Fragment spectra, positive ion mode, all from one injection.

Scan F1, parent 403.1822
strong (>30%): 193.0607 [C9H9N2O3+] 343.1612 [C14H23N4O6+ loss of C2H4O2] 361.1717 [C14H25N4O7+ loss of C2H2O] 403.1821 [C16H27N4O8+ precursor]
medium (5-30%): 116.0706 [C5H10NO2+] 133.0971 [C5H13N2O2+] 211.0713 [C9H11N2O4+] 213.0869 [C9H13N2O4+] 228.0979 [C9H14N3O4+] 229.0495 [C13H9O4+] 235.0714 246.1083 [C9H16N3O5+] 253.0817 [C11H13N2O5+] 288.1190 [C11H18N3O6+] 310.1397 [C14H20N3O5+ loss of C2H7NO3] 325.1505 [C14H21N4O5+ loss of C2H6O3] 328.1503 [C14H22N3O6+ loss of C2H5NO2] 344.1644 362.1746 367.1613 [C16H23N4O6+ loss of 2 H2O] 385.1718 [C16H25N4O7+ loss of H2O]
weak (<5%): 115.0865 [C5H11N2O+] 158.0927 178.0499 [C9H8NO3+] 210.0876 [C9H12N3O3+] 283.1400 386.1343
Likely formula C16H26N4O8 ([M+H]+, ion C16H27N4O8+). Observed at 87 s.
Ranked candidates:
  CC(=O)N(O)CCCNC(=O)CC1(O)CC(=O)N(CCCN(O)C(C)=O)C1=O as [M+H]+, p=0.30
  Schizokinen, CC(=O)N(O)CCCNC(=O)CC(O)(CC(=O)NCCCN(O)C(C)=O)C(=O)O as [M+H-H2O]+, p=0.25
  other, p=0.45

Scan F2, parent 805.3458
strong (>30%): 350.1822 394.1721 412.1826 805.3467 [C34H49N10O13+ precursor]
medium (5-30%): 214.1660 [C9H20N5O+] 258.1560 [C10H20N5O3+] 276.1666 293.1244 311.1351 351.1859 413.1860 513.2302 669.3307 788.3202 [C34H46N9O13+ loss of NH3]
weak (<5%): 251.1028 276.0975 [C13H14N3O4+] 368.1561 395.1754 495.2197 514.2332 763.3270
[M+H]+ of C34H48N10O13; a weak lead is Dibenarthin, CC(O)C(NC(=O)C(CCCNC(=N)N)NC(=O)c1cccc(O)c1O)C(=O)OC(C)C(NC(=O)C(CCCNC(=N)N)NC(=O)c1cccc(O)c1O)C(=O)O or something close to it. Likely class: Carboxylic acids and derivatives. Observed at 142 s.
Ranked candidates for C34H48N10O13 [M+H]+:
  Dibenarthin, CC(O)C(NC(=O)C(CCCNC(=N)N)NC(=O)c1cccc(O)c1O)C(=O)OC(C)C(NC(=O)C(CCCNC(=N)N)NC(=O)c1cccc(O)c1O)C(=O)O, p=0.37
  other, p=0.63

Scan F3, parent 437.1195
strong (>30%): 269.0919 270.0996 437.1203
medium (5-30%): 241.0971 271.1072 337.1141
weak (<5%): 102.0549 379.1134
Candidate ion formulas, none certain: C19H21N2O10+ 0.73; C20H25N2O5S2+ 0.24. If right, neutral C19H20N2O10, [M+H]+. If C19H21N2O10+: fragments: 271.1072 C15H15N2O3+, 269.0919 C15H13N2O3+, 241.0971 C14H13N2O2+, 102.0549 C4H8NO2+. Observed at 54 s.

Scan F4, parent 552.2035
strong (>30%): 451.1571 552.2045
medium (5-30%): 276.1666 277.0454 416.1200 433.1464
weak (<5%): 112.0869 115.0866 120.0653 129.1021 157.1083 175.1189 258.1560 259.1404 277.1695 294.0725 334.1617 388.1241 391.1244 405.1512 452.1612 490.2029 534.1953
Candidate ion formulas, none certain: C21H34N3O14+ 0.14. Low-mass fragments fit 115.0866 C5H11N2O+. Observed at 77 s.

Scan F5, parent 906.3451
strong (>30%): 110.0712 [C5H8N3+] 386.1821 404.1929 640.2211 741.2684 888.3366 [C38H50N9O16+ loss of H2O] 906.3463 [C38H52N9O17+ precursor]
medium (5-30%): 221.1033 [C10H13N4O2+] 239.1138 245.0765 [C9H13N2O6+] 249.0980 267.1087 267.1332 [C13H19N2O4+] 350.1459 368.1559 374.1193 503.1630 515.2252 533.2357 612.2263 622.2107 641.2234 644.2665 695.2631 697.2380 713.2720 [C28H41N8O14+] 723.2571 742.2725 759.2848 [C34H43N6O14+] 870.3253 [C38H48N9O15+ loss of 2 H2O] 889.3387
weak (<5%): 227.0665 259.0920 [C10H15N2O6+] 378.1411 594.2149 662.2769
Likely formula C38H51N9O17 ([M+H]+, ion C38H52N9O17+). Observed at 132 s.

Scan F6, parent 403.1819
strong (>30%): 136.0617 193.0605 [C9H9N2O3+] 288.1188 [C11H18N3O6+] 343.1610 [C14H23N4O6+ loss of C2H4O2] 361.1715 [C14H25N4O7+ loss of C2H2O] 403.1819 [C16H27N4O8+ precursor]
medium (5-30%): 116.0707 [C5H10NO2+] 133.0971 [C5H13N2O2+] 164.9949 178.0498 [C9H8NO3+] 211.0712 [C9H11N2O4+] 213.0155 228.0977 [C9H14N3O4+] 235.0712 243.0974 [C10H15N2O5+] 246.1079 [C9H16N3O5+] 253.0816 [C11H13N2O5+] 261.1080 [C10H17N2O6+] 306.1296 [C11H20N3O7+ loss of C5H7NO] 325.1507 [C14H21N4O5+ loss of C2H6O3] 328.1502 [C14H22N3O6+ loss of C2H5NO2] 362.1739 367.1603 [C16H23N4O6+ loss of 2 H2O] 385.1711 [C16H25N4O7+ loss of H2O]
weak (<5%): 129.1022 [C6H13N2O+] 213.0867 265.1294 271.0913 [C11H15N2O6+] 289.1024 [C11H17N2O7+] 357.1345
Likely formula C16H26N4O8 ([M+H]+, ion C16H27N4O8+). Observed at 48 s.
Ranked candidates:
  CC(=O)N(O)CCCNC(=O)CC1(O)CC(=O)N(CCCN(O)C(C)=O)C1=O as [M+H]+, p=0.30
  Schizokinen, CC(=O)N(O)CCCNC(=O)CC(O)(CC(=O)NCCCN(O)C(C)=O)C(=O)O as [M+H-H2O]+, p=0.25
  other, p=0.45

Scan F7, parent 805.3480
strong (>30%): 350.1823 394.1723 412.1827 513.2303
medium (5-30%): 214.1665 [C9H20N5O+] 258.1562 [C10H20N5O3+] 276.0976 [C13H14N3O4+] 276.1668 293.1245 395.1756 413.1864 669.3317 788.3212 [C34H46N9O13+ loss of NH3] 805.3470 [C34H49N10O13+ precursor]
weak (<5%): 311.1353 351.1857 377.2140 451.2302 495.2199 514.2339 763.3246
[M+H]+ of C34H48N10O13; a weak lead is Dibenarthin, CC(O)C(NC(=O)C(CCCNC(=N)N)NC(=O)c1cccc(O)c1O)C(=O)OC(C)C(NC(=O)C(CCCNC(=N)N)NC(=O)c1cccc(O)c1O)C(=O)O or something close to it. Likely class: Carboxylic acids and derivatives. Observed at 143 s.
Ranked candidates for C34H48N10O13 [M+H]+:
  Dibenarthin, CC(O)C(NC(=O)C(CCCNC(=N)N)NC(=O)c1cccc(O)c1O)C(=O)OC(C)C(NC(=O)C(CCCNC(=N)N)NC(=O)c1cccc(O)c1O)C(=O)O, p=0.37
  other, p=0.63

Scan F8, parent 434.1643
strong (>30%): 315.1063 [C13H16N4NaO4+] 390.1384 [C15H21N5NaO6+ loss of C2H4O]
medium (5-30%): 137.0685 [C5H10N2NaO+] 179.0903 [C6H12N4NaO+] 254.1223 273.0845 298.1487 [C10H21N5NaO4+] 316.1093 391.1419 416.1537 [C17H23N5NaO6+ loss of H2O] 434.1648 [C17H25N5NaO7+ precursor]
weak (<5%): 236.1479 [C9H19N5NaO+] 280.1380 333.1172 [C13H18N4NaO5+] 372.1276
Likely formula C17H25N5O7 ([M+Na]+, ion C17H25N5NaO7+). This ion alone may not settle the call. Observed at 84 s.

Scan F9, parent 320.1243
strong (>30%): 120.0808 [C8H10N+] 166.0863 [C9H12NO2+] 188.0706 [C11H10NO2+] 205.0972 [C11H13N2O2+] 274.1187 [C14H16N3O3+ loss of CH2O2]
medium (5-30%): 130.0651 [C9H8N+] 132.0807 [C9H10N+] 143.0452 [C5H7N2O3+] 155.0451 [C6H7N2O3+] 159.0917 [C10H11N2+] 189.0741 256.1081 [C14H14N3O2+ loss of CH2O2 + H2O] 257.0919 [C14H13N2O3+ loss of CH5NO2] 284.1032 [C15H14N3O3+ loss of 2 H2O] 320.1249 [C15H18N3O5+ precursor]
weak (<5%): 113.0347 121.0841 146.0600 158.0838 187.0867 [C11H11N2O+] 213.1232 229.0973 [C13H13N2O2+ loss of C2H5NO3] 275.1224 302.1141 [C15H16N3O4+ loss of H2O]
[M+H]+ of C15H17N3O5; a weak lead is aspartyltryptophan, NC(CC(=O)O)C(=O)NC(Cc1c[nH]c2ccccc12)C(=O)O or something close to it. Observed at 117 s.
Ranked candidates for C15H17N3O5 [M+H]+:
  aspartyltryptophan, NC(CC(=O)O)C(=O)NC(Cc1c[nH]c2ccccc12)C(=O)O, p=0.12
  other, p=0.88

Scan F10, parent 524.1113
strong (>30%): 276.1667 [C10H22N5O4+] 444.1548 [C17H26N5O7S+ loss of SO3]
medium (5-30%): 129.1022 [C6H13N2O+] 325.0965 343.1072 442.1391 [C17H24N5O7S+ loss of H2O3S] 443.1460 445.1577
weak (<5%): 102.0549 110.0713 120.0806 [C8H10N+] 175.1193 249.0718 258.1561 277.1701 308.0710
Ion formula probably C17H26N5O10S2+. Observed at 115 s.

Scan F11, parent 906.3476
strong (>30%): 110.0713 [C5H8N3+] 386.1823 640.2209 741.2687 888.3365 [C38H50N9O16+ loss of H2O] 906.3467 [C38H52N9O17+ precursor]
medium (5-30%): 221.1033 [C10H13N4O2+] 227.0662 [C9H11N2O5+] 239.1138 245.0769 249.0983 [C11H13N4O3+] 267.1089 350.1460 374.1192 378.1409 396.1512 404.1930 503.1615 515.2253 533.2339 612.2261 622.2112 641.2243 695.2633 697.2402 [C27H37N8O14+] 713.2744 723.2574 742.2702 870.3273 [C38H48N9O15+ loss of 2 H2O] 889.3376
weak (<5%): 267.1329 [C13H19N2O4+] 356.1083 368.1564 497.2175 644.2672 759.2864
Likely formula C38H51N9O17 ([M+H]+, ion C38H52N9O17+). Observed at 133 s.

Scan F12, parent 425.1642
strong (>30%): 425.1642 [C16H26N4NaO8+ precursor]
medium (5-30%): 197.0896 [C7H14N2NaO3+] 251.0638 [C9H12N2NaO5+]
weak (<5%): 110.0713 [C5H8N3+] 136.0755 [C8H10NO+] 155.0791 [C5H12N2NaO2+] 182.0811 [C9H12NO3+] 252.0670 258.1559 259.1600 260.1030 [C13H14N3O3+] 260.1606 262.0936 [C10H16NO7+] 276.1667 278.1129 [C13H16N3O4+] 310.1014 [C11H17N3NaO6+] 322.1015 [C12H17N3NaO6+] 337.1243 365.1432 [C14H22N4NaO6+ loss of C2H4O2] 366.1497 [C14H23N4NaO6+•] 407.1537 [C16H24N4NaO7+ loss of H2O]
Likely CC(=O)N(O)CCCNC(=O)CC1(O)CC(=O)N(CCCN(O)C(C)=O)C1=O (C16H26N4O8, [M+Na]+). Likely class: Carboxylic acids and derivatives. Observed at 88 s.
Ranked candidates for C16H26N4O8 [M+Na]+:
  CC(=O)N(O)CCCNC(=O)CC1(O)CC(=O)N(CCCN(O)C(C)=O)C1=O, p=0.74
  other, p=0.26

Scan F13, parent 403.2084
strong (>30%): 136.0618 244.1179 [C11H18NO5+] 403.2076 [C18H31N2O8+ precursor]
medium (5-30%): 132.1018 [C6H14NO2+] 158.0448 [C6H8NO4+] 213.0159 226.1072 [C11H16NO4+] 241.1546 [C12H21N2O3+] 273.0716 [C10H13N2O7+] 319.1653 [C17H23N2O4+ loss of CH8O4] 349.1761 [C18H25N2O5+ loss of 3 H2O] 367.1865 [C18H27N2O6+ loss of 2 H2O] 385.1976 [C18H29N2O7+ loss of H2O]
weak (<5%): 116.0707 196.0968 208.0966 [C11H14NO3+] 245.1222 251.1388
Likely formula C18H30N2O8 ([M+H]+, ion C18H31N2O8+). This scan alone may not settle the call. Observed at 117 s.

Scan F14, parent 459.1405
strong (>30%): 327.0599 [C16H11N2O6+] 381.1082 [C20H17N2O6+ loss of C2H6O3] 441.1293 [C22H21N2O8+ loss of H2O] 459.1418 [C22H23N2O9+ precursor]
medium (5-30%): 102.0548 [C4H8NO2+] 189.0543 [C11H9O3+] 197.0918 [C9H13N2O3+] 203.1026 [C8H15N2O4+] 211.1079 [C10H15N2O3+] 213.0547 [C13H9O3+] 215.0697 [C13H11O3+] 231.0647 [C13H11O4+] 241.0492 [C14H9O4+] 254.0809 [C15H12NO3+] 255.0643 [C15H11O4+] 266.0449 [C15H8NO4+] 269.0443 [C15H9O5+] 273.0762 [C15H13O5+] 276.1656 283.0600 [C16H11O5+] 284.0547 [C15H10NO5+] 285.1232 [C16H17N2O3+] 296.0918 [C17H14NO4+] 301.0709 [C16H13O6+] 309.0398 [C17H9O6+] 321.0871 [C18H13N2O4+] 326.0656 [C17H12NO6+] 339.0975 [C18H15N2O5+] 345.0611 [C17H13O8+] 345.1442 [C18H21N2O5+] 362.1116 363.0972 [C20H15N2O5+ loss of C2H8O4] 399.1189 [C20H19N2O7+ loss of C2H4O2] 413.1364 [C21H21N2O7+ loss of CH2O2] 423.1181 [C22H19N2O7+ loss of 2 H2O] 424.1015 [C22H18NO8+ loss of H2O + NH3]
Ion formula probably C22H23N2O9+. Observed at 50 s.

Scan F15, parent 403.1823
strong (>30%): 193.0608 [C9H9N2O3+] 325.1507 [C14H21N4O5+ loss of C2H6O3] 343.1613 [C14H23N4O6+ loss of C2H4O2] 361.1719 [C14H25N4O7+ loss of C2H2O] 403.1823 [C16H27N4O8+ precursor]
medium (5-30%): 116.0706 [C5H10NO2+] 133.0972 [C5H13N2O2+] 178.0498 [C9H8NO3+] 211.0714 [C9H11N2O4+] 213.0868 [C9H13N2O4+] 228.0979 [C9H14N3O4+] 235.0715 246.1086 [C9H16N3O5+] 253.0819 [C11H13N2O5+] 288.1192 [C11H18N3O6+] 328.1504 [C14H22N3O6+ loss of C2H5NO2] 344.1640 362.1754 367.1609 [C16H23N4O6+ loss of 2 H2O] 385.1718 [C16H25N4O7+ loss of H2O]
weak (<5%): 115.0865 [C5H11N2O+] 129.1021 205.0969 210.0873 [C9H12N3O3+] 222.1236 [C11H16N3O2+] 258.1566 310.1396 [C14H20N3O5+ loss of C2H7NO3] 326.1534 333.0531 334.0567 386.1714
Likely formula C16H26N4O8 ([M+H]+, ion C16H27N4O8+). Observed at 97 s.
Ranked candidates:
  CC(=O)N(O)CCCNC(=O)CC1(O)CC(=O)N(CCCN(O)C(C)=O)C1=O as [M+H]+, p=0.30
  Schizokinen, CC(=O)N(O)CCCNC(=O)CC(O)(CC(=O)NCCCN(O)C(C)=O)C(=O)O as [M+H-H2O]+, p=0.25
  other, p=0.45

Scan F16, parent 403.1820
strong (>30%): 193.0606 [C9H9N2O3+] 343.1610 [C14H23N4O6+ loss of C2H4O2] 361.1716 [C14H25N4O7+ loss of C2H2O] 403.1822 [C16H27N4O8+ precursor]
medium (5-30%): 115.0865 [C5H11N2O+] 116.0706 [C5H10NO2+] 133.0970 [C5H13N2O2+] 136.0616 211.0713 [C9H11N2O4+] 213.0869 [C9H13N2O4+] 228.0976 [C9H14N3O4+] 229.0815 [C9H13N2O5+] 235.0711 246.1083 [C9H16N3O5+] 253.0820 [C11H13N2O5+] 288.1189 [C11H18N3O6+] 310.1394 [C14H20N3O5+ loss of C2H7NO3] 325.1505 [C14H21N4O5+ loss of C2H6O3] 328.1502 [C14H22N3O6+ loss of C2H5NO2] 344.1648 361.1491 362.1749 367.1608 [C16H23N4O6+ loss of 2 H2O] 385.1709 [C16H25N4O7+ loss of H2O]
weak (<5%): 102.0549 129.1020 [C6H13N2O+] 130.0500 178.0496 [C9H8NO3+] 210.0868 270.1083 271.0923 [C11H15N2O6+] 357.1352
Likely formula C16H26N4O8 ([M+H]+, ion C16H27N4O8+). Observed at 58 s.
Ranked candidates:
  CC(=O)N(O)CCCNC(=O)CC1(O)CC(=O)N(CCCN(O)C(C)=O)C1=O as [M+H]+, p=0.30
  Schizokinen, CC(=O)N(O)CCCNC(=O)CC(O)(CC(=O)NCCCN(O)C(C)=O)C(=O)O as [M+H-H2O]+, p=0.25
  other, p=0.45

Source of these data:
Sample origin: Streptomyces sp.
Instrument: Q Exactive
Extract: methanol
Material: culture extract
Medium: ISP-2 agar
Method: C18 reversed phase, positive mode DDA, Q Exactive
Time: 14 days
Data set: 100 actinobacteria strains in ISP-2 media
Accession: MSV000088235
